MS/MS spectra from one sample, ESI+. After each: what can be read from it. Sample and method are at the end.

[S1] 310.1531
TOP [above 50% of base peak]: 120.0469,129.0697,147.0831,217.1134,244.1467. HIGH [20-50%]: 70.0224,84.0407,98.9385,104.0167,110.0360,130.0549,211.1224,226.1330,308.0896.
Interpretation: No annotation. Observed at 157 s.

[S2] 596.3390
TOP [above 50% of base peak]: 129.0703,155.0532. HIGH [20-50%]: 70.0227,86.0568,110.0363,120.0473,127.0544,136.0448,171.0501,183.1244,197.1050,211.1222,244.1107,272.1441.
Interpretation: By mass alone: 127.0544 C10H7+. Observed at 160 s.

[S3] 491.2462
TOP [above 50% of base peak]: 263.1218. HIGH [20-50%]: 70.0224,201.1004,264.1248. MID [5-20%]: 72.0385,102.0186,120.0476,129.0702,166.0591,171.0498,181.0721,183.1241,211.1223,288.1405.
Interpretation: By mass alone: 102.0186 C3H4NO3+. Observed at 161 s.

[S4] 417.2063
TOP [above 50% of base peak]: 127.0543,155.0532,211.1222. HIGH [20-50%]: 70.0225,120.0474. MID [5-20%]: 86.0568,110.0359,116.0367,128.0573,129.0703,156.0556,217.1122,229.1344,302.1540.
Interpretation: By mass alone: 127.0543 C10H7+. Formula candidates: C19H33N2O6S+ (score 0.15, explains 72%). Observed at 162 s.

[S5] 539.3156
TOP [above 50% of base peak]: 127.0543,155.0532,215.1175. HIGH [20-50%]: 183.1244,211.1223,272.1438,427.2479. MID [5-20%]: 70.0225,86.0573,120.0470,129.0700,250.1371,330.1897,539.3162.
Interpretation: By mass alone: 127.0543 C10H7+. Observed at 162 s.

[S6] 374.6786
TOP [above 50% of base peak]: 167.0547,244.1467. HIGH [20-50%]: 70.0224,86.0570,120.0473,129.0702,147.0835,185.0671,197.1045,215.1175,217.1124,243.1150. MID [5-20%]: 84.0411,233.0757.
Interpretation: Unassigned. Observed at 162 s.

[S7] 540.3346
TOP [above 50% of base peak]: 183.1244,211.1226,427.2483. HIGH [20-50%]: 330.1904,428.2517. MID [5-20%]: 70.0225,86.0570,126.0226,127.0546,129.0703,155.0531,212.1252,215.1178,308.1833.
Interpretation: By mass alone: 127.0546 C10H7+. Observed at 163 s.

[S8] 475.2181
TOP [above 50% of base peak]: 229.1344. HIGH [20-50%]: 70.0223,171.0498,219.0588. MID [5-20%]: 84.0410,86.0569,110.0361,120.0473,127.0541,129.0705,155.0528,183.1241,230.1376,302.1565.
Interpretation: By mass alone: 127.0541 C10H7+. Observed at 164 s.

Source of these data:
Species: Paenibacillus
Mass spectrometer: impact HD
Study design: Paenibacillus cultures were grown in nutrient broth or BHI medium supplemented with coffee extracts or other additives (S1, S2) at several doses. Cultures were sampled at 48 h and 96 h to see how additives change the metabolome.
Treatment: coffee extract
Time: 96 h
Material: bacterial culture extract
Medium: Nutrient Broth
Title: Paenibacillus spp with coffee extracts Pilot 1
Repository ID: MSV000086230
